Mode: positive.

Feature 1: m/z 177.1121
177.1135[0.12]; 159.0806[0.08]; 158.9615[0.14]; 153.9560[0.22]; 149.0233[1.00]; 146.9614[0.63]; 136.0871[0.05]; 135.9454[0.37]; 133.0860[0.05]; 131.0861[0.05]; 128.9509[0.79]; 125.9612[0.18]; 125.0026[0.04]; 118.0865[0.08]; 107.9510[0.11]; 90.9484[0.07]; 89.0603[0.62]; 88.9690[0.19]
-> Composition C8H17O4+; not identified further. Much of the strong signal is not assigned to this ion. RT = 2.5 min

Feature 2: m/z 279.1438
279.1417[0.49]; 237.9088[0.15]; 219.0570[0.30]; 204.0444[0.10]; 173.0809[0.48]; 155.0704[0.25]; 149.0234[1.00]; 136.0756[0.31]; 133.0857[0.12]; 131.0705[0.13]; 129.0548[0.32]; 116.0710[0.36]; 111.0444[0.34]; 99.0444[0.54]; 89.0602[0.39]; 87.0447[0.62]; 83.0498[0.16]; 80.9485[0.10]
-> Tentative composition C12H23O7+. RT = 2.2 min.
Candidates for C12H22O7 [M+H]+, with the chance of each: 6-[2-[2-(2-hydroxyethoxy)ethoxy]ethoxy]-6-oxohexanoic acid, O=C(O)CCCCC(=O)OCCOCCOCCO (9%); COCOC1COC2C(OCOCCCO)COC12 (4%); COCC1OC2OC(C)(OC)OC2C(OC)C1OC (4%); other (83%)
Peak assignments: 279.1417 precursor; 173.0809 C8H13O4+; 149.0234 C8H5O3+; 133.0857 C6H13O3+; 131.0705 C6H11O3+; 129.0548 C6H9O3+; 111.0444 C6H7O2+; 99.0444 C5H7O2+; 89.0602 C4H9O2+; 87.0447 C4H7O2+; 83.0498 C5H7O+

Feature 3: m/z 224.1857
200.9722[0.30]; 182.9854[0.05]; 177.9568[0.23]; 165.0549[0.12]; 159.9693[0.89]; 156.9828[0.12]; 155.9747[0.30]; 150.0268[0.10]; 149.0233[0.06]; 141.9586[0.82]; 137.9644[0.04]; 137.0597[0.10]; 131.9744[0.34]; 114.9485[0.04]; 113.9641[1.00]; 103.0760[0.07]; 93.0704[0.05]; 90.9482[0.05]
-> Composition C10H26NO4+; not identified further. Much of the strong signal is not assigned to this ion. RT = 2.6 min

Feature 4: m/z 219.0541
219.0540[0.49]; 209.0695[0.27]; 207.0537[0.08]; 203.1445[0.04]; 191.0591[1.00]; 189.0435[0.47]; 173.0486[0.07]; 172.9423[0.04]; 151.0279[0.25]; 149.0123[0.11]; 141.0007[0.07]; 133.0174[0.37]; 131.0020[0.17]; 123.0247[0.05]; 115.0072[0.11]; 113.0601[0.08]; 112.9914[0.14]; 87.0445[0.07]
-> Probably not a sample metabolite as such: calcium adduct ion, CaC7H15O5+. RT = 1.9 min

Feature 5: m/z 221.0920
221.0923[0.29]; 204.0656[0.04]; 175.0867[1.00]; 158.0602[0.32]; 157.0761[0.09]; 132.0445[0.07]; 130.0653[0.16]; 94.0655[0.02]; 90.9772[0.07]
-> Tentatively Oxindolylalanine, NC(CC1C(=O)Nc2ccccc21)C(=O)O (C11H12N2O3, [M+H]+). Likely class: Indoles and derivatives. RT = 1.7 min.
Candidates for C11H12N2O3 [M+H]+, with the chance of each: Oxindolylalanine, NC(CC1C(=O)Nc2ccccc21)C(=O)O (64%); O=C(O)C1CC2c3ccccc3NOC2N1 (4%); 2-(3-amino-2-oxo-3,4-dihydro-1H-quinolin-4-yl)acetic acid, NC1C(=O)Nc2ccccc2C1CC(=O)O (4%); O=C(O)C1CC2(O)c3ccccc3NC2N1 (3%); other (25%)
Peak assignments: 221.0923 precursor; 175.0867 C10H11N2O+ (CH2O2 lost); 158.0602 C10H8NO+ (CH5NO2 lost); 157.0761 C10H9N2+ (CH2O2 + H2O lost); 132.0445 C8H6NO+ (C3H7NO2 lost); 130.0653 C9H8N+ (C2H5NO3 lost)

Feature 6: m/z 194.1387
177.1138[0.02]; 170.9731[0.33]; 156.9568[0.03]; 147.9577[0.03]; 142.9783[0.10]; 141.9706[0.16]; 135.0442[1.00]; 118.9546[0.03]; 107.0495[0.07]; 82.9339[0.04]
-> Tentative composition C8H20NO4+. This ion alone may not settle the call. RT = 2.4 min

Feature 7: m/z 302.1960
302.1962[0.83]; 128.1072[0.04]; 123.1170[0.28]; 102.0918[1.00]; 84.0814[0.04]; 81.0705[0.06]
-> Tentatively CC1(C)CC(OC(=O)CCC(=O)O)CC(C)(C)N1CCO (C15H27NO5, [M+H]+). RT = 2.3 min.
Candidates for C15H27NO5 [M+H]+, with the chance of each: CC1(C)CC(OC(=O)CCC(=O)O)CC(C)(C)N1CCO (66%); CC1(C)CC(O)CC(C)(C)N1CCOC(=O)CCC(=O)O (5%); CCON1C(C)(C)CC(OC(=O)CCC(=O)O)CC1(C)C (4%); CC(O)N1C(C)(C)CC(OC(=O)CCC(=O)O)CC1(C)C (3%); other (22%)
Peak assignments: 302.1962 precursor; 123.1170 C9H15+; 102.0918 C5H12NO+; 81.0705 C6H9+

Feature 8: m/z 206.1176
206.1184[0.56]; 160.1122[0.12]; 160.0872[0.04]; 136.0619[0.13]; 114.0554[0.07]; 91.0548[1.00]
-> Tentatively 1-benzylpyrrolidine-2-carboxylic acid, O=C(O)C1CCCN1Cc1ccccc1 (C12H15NO2, [M+H]+). Likely class: Carboxylic acids and derivatives. RT = 2.2 min.
Candidates for C12H15NO2 [M+H]+, with the chance of each: 1-benzylpyrrolidine-2-carboxylic acid, O=C(O)C1CCCN1Cc1ccccc1 (60%); other (40%)
Peak assignments: 206.1184 precursor; 160.1122 C11H14N+ (CH2O2 lost); 114.0554 C5H8NO2+ (C7H8 lost); 91.0548 C7H7+

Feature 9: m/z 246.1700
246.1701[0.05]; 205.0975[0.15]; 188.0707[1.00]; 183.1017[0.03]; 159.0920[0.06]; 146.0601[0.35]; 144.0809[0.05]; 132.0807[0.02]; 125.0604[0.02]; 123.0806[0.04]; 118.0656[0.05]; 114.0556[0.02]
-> Tentative composition C12H24NO4+. This spectrum alone may not be enough to confirm it. Much of the strong signal is not assigned to this ion. RT = 2.6 min

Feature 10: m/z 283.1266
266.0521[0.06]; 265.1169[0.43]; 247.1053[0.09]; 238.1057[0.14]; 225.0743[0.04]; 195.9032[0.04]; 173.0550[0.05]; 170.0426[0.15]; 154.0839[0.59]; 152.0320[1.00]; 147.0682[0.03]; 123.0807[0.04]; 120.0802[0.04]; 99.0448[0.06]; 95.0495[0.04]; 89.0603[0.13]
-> Neutral losses: H2O to 265.1169, CH3NO to 238.1057, C5H7NO3 to 154.0839. Low-mass fragments fit 89.0603 C4H9O2+. Formula candidates: C11H20N2NaO5+ 0.49. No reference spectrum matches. RT = 2.6 min

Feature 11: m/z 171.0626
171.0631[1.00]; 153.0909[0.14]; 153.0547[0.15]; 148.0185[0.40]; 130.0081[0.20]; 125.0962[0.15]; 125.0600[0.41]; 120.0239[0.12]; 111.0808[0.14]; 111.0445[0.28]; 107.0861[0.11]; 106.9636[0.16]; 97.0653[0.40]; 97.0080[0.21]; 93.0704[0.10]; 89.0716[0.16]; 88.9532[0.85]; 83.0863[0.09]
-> Tentative composition C6H12NaO4+. This spectrum alone may not be enough to confirm it. Much of the strong signal is not assigned to this ion. RT = 2.4 min

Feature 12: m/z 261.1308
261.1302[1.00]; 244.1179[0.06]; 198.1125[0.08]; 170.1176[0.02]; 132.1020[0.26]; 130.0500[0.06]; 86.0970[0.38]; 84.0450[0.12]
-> Low-mass fragments fit 132.1020 C6H14NO2+, 86.0970 C5H12N+, 84.0450 C4H6NO+. Formula: undetermined. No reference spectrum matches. RT = 2.5 min

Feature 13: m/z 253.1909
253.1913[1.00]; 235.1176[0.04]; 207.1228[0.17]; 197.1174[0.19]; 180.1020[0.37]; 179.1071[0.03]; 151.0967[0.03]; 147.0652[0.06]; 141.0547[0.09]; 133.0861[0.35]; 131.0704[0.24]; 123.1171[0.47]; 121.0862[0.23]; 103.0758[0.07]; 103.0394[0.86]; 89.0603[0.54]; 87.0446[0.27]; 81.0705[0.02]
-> Composition C14H25N2O2+; not identified further. This scan alone may not settle the call. RT = 2.6 min

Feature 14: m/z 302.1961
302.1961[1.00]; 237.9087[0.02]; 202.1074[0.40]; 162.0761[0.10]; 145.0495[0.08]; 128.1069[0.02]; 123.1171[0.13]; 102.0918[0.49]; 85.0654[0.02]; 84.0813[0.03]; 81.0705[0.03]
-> Tentatively CC1(C)CC(O)CC(C)(C)N1CCOC(=O)CCC(=O)O (C15H27NO5, [M+H]+). RT = 1.9 min.
Candidates for C15H27NO5 [M+H]+, with the chance of each: CC1(C)CC(O)CC(C)(C)N1CCOC(=O)CCC(=O)O (59%); CC1(C)CC(OC(=O)CCC(=O)O)CC(C)(C)N1CCO (5%); other (36%)
Peak assignments: 302.1961 precursor; 202.1074 C9H16NO4+; 162.0761 C6H12NO4+; 145.0495 C6H9O4+; 123.1171 C9H15+; 102.0918 C5H12NO+; 85.0654 C5H9O+; 84.0813 C5H10N+; 81.0705 C6H9+

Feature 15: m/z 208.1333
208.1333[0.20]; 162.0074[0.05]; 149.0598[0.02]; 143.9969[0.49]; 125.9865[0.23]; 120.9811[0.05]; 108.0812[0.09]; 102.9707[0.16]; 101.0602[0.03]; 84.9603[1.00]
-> Tentative composition C12H18NO2+. Much of the strong signal is not assigned to this ion. RT = 2.0 min

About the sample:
Sample origin: Pseudo-nitzschia delicatissima
Mass spectrometer: Q Exactive
Method: Q Exactive, positive mode, top5 DDA
Material: cell extract
Extract: 20% methanol
Study: Pseudonitzschia Cell Extracts 191228
Keywords: Pseudo-Nitzschia, Metabolomics, GNPS
